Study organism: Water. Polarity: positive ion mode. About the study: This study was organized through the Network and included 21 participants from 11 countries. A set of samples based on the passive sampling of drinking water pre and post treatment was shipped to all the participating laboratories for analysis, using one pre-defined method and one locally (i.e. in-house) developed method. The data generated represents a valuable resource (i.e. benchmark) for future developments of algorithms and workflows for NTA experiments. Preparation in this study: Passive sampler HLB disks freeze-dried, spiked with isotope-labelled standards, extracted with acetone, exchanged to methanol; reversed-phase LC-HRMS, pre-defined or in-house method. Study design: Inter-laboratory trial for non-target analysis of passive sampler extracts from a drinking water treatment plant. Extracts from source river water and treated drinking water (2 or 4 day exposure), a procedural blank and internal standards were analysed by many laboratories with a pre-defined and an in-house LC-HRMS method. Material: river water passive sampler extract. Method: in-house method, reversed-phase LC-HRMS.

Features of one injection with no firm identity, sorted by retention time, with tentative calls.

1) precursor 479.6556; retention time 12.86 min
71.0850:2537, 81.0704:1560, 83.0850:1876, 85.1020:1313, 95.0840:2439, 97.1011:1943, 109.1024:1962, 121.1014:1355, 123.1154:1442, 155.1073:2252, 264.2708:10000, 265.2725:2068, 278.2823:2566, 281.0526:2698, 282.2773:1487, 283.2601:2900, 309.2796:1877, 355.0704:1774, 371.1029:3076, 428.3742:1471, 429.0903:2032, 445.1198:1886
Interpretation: By mass alone: 121.1014 C9H13+, 97.1011 C7H13+, 81.0704 C6H9+. Formula: undetermined. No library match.

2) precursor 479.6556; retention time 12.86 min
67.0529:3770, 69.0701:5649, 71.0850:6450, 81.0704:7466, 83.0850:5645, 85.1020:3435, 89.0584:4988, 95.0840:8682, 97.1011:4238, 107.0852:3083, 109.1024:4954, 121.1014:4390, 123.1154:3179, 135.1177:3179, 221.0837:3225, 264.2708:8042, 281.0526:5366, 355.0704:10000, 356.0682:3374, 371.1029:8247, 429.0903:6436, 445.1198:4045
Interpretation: By mass alone: 121.1014 C9H13+, 107.0852 C8H11+, 97.1011 C7H13+, 81.0704 C6H9+, 69.0701 C5H9+. Formula: undetermined. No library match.

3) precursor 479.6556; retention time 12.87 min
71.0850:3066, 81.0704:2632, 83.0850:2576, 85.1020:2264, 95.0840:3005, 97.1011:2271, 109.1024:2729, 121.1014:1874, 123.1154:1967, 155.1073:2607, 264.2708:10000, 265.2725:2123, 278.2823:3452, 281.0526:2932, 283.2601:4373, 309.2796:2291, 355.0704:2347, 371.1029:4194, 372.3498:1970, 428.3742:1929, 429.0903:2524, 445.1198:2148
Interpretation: By mass alone: 121.1014 C9H13+, 97.1011 C7H13+, 81.0704 C6H9+. Formula: undetermined. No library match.

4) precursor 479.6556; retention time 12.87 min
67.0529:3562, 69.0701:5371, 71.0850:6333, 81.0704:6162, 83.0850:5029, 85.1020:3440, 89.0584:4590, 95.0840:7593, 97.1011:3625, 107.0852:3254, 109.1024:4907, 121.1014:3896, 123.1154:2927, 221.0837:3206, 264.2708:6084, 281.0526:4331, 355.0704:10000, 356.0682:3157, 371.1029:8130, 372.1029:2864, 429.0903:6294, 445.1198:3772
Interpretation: By mass alone: 121.1014 C9H13+, 107.0852 C8H11+, 97.1011 C7H13+, 81.0704 C6H9+, 69.0701 C5H9+. Formula: undetermined. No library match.

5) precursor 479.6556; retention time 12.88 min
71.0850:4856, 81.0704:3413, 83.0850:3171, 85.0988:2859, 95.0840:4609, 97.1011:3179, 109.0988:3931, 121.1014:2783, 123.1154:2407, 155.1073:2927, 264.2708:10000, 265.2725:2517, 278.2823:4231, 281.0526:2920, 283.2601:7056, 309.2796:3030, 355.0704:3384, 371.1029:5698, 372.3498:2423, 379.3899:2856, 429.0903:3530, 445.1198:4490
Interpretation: By mass alone: 121.1014 C9H13+, 97.1011 C7H13+, 81.0704 C6H9+. Formula: undetermined. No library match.

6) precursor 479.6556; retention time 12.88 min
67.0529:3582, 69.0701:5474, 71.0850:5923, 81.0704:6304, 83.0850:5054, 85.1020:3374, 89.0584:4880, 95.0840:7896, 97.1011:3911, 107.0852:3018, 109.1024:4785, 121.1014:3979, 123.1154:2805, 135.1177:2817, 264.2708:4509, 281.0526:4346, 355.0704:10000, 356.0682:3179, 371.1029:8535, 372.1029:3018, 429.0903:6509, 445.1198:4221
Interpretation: By mass alone: 121.1014 C9H13+, 107.0852 C8H11+, 97.1011 C7H13+, 81.0704 C6H9+, 69.0701 C5H9+. Formula: undetermined. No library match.

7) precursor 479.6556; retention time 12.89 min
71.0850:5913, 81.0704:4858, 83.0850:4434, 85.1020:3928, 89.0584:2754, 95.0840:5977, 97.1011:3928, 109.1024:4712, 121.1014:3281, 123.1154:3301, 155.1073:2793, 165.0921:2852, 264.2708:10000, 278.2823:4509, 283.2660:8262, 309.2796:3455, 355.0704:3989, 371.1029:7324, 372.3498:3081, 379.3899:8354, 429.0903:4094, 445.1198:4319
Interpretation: By mass alone: 121.1014 C9H13+, 97.1011 C7H13+, 81.0704 C6H9+. Formula: undetermined. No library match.

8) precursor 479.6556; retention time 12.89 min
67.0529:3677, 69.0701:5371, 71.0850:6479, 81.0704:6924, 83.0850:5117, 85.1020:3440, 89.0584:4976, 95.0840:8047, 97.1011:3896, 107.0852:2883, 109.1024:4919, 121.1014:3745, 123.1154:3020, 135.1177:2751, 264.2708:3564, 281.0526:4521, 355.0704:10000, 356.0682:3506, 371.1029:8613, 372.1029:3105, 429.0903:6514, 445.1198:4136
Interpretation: By mass alone: 121.1014 C9H13+, 107.0852 C8H11+, 97.1011 C7H13+, 81.0704 C6H9+, 69.0701 C5H9+. Formula: undetermined. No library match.

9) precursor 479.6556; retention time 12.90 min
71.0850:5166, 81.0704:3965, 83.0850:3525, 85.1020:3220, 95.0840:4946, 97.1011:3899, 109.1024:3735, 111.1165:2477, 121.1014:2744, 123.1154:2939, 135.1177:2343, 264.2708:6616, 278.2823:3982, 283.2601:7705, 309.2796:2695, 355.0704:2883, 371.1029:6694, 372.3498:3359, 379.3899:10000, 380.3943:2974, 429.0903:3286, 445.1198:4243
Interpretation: By mass alone: 121.1014 C9H13+, 111.1165 C8H15+, 97.1011 C7H13+, 81.0704 C6H9+. Formula: undetermined. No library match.

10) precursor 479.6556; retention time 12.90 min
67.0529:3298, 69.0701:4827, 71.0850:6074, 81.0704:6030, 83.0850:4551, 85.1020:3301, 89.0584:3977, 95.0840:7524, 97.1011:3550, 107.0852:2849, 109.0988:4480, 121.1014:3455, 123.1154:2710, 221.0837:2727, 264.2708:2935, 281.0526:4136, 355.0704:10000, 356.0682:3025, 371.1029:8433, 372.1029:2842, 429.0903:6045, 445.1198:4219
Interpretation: By mass alone: 121.1014 C9H13+, 107.0852 C8H11+, 97.1011 C7H13+, 81.0704 C6H9+, 69.0701 C5H9+. Formula: undetermined. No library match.

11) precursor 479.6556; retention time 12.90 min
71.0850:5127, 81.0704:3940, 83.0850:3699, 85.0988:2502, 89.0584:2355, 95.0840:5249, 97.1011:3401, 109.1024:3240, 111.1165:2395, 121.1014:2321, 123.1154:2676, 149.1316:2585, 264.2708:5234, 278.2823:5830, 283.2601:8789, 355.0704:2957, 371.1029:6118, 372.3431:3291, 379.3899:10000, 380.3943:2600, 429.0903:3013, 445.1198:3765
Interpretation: By mass alone: 121.1014 C9H13+, 111.1165 C8H15+, 97.1011 C7H13+, 81.0704 C6H9+. Formula: undetermined. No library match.

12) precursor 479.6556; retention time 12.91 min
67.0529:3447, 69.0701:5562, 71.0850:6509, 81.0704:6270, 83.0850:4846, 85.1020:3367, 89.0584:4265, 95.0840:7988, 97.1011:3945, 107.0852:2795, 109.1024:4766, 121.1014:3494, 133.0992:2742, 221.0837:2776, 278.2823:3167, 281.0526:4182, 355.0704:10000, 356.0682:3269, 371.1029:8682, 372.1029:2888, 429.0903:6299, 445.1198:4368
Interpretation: By mass alone: 121.1014 C9H13+, 107.0852 C8H11+, 97.1011 C7H13+, 81.0704 C6H9+, 69.0701 C5H9+. Formula: undetermined. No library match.

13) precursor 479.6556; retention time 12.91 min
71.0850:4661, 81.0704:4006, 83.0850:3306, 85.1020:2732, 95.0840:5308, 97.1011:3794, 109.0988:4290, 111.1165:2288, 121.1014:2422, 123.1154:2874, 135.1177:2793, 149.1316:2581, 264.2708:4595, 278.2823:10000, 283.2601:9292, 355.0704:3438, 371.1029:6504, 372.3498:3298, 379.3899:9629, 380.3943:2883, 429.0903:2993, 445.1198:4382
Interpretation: By mass alone: 121.1014 C9H13+, 111.1165 C8H15+, 97.1011 C7H13+, 81.0704 C6H9+. Formula: undetermined. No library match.

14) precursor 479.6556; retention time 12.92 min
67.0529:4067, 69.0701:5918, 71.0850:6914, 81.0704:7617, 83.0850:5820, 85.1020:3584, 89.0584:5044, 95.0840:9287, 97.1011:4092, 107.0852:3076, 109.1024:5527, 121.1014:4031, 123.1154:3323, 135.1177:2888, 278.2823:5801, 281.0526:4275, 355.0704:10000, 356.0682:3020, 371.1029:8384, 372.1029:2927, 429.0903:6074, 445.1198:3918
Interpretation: By mass alone: 121.1014 C9H13+, 107.0852 C8H11+, 97.1011 C7H13+, 81.0704 C6H9+, 69.0701 C5H9+. Formula: undetermined. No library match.

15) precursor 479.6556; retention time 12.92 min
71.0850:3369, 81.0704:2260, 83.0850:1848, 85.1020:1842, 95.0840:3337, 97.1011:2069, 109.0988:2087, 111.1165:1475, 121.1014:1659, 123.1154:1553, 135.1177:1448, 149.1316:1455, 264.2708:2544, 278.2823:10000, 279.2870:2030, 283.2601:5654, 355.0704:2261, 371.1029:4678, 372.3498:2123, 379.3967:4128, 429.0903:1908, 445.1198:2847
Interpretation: By mass alone: 121.1014 C9H13+, 111.1165 C8H15+, 97.1011 C7H13+, 81.0704 C6H9+. Formula: undetermined. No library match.

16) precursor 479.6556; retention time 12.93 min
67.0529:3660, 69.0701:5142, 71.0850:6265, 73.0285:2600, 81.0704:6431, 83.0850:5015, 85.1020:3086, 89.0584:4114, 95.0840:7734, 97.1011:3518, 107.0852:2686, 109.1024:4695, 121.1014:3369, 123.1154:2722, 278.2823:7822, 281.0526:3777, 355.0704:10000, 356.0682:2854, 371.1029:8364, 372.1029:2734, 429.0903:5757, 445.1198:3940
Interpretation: By mass alone: 121.1014 C9H13+, 107.0852 C8H11+, 97.1011 C7H13+, 81.0704 C6H9+, 73.0285 C3H5O2+, 69.0701 C5H9+. Formula: undetermined. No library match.

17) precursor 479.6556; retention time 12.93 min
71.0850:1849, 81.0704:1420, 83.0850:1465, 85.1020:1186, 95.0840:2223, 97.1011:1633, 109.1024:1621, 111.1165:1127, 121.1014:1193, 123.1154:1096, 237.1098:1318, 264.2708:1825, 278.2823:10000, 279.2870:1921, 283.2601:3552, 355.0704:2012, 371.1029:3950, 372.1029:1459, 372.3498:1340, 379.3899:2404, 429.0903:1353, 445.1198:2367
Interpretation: Likely siloxane background ion. A better scan would help confirm this.

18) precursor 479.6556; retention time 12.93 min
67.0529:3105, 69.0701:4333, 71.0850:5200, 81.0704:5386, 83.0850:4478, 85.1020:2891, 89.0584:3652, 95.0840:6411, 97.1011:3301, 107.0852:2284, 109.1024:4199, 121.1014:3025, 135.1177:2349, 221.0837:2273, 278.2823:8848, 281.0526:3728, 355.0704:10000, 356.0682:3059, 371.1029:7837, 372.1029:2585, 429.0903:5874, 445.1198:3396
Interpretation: By mass alone: 121.1014 C9H13+, 107.0852 C8H11+, 97.1011 C7H13+, 81.0704 C6H9+, 69.0701 C5H9+. Formula: undetermined. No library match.

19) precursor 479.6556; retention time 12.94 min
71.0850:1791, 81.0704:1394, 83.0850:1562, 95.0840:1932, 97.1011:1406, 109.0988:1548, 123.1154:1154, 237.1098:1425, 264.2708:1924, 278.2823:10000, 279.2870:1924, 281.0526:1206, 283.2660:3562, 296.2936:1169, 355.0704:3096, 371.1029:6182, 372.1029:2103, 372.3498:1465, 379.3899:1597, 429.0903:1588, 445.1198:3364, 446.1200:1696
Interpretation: By mass alone: 97.1011 C7H13+, 81.0704 C6H9+. Formula: undetermined. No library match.

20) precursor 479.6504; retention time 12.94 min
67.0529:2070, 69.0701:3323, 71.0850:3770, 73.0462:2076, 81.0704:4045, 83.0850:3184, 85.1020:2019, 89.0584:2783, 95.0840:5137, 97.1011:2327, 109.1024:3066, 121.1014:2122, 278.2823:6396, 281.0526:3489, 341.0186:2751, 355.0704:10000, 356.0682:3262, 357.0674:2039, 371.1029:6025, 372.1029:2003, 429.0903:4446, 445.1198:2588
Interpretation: By mass alone: 121.1014 C9H13+, 97.1011 C7H13+, 81.0704 C6H9+, 69.0701 C5H9+. Formula: undetermined. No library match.

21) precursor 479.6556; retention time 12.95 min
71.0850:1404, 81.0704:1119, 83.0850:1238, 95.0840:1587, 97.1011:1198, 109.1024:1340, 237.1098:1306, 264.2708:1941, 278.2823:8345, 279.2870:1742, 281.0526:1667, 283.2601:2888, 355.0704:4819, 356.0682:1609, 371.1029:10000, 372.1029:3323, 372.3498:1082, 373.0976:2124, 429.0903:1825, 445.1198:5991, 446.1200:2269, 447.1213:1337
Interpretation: By mass alone: 97.1011 C7H13+, 81.0704 C6H9+. Formula: undetermined. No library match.

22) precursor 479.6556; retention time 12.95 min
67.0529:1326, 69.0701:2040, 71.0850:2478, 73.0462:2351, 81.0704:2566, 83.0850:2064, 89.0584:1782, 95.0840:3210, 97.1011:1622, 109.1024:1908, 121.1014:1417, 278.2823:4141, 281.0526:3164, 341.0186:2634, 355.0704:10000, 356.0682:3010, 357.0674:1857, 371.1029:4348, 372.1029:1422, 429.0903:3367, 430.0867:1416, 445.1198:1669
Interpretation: By mass alone: 121.1014 C9H13+, 97.1011 C7H13+, 81.0704 C6H9+, 69.0701 C5H9+. Formula: undetermined. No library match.
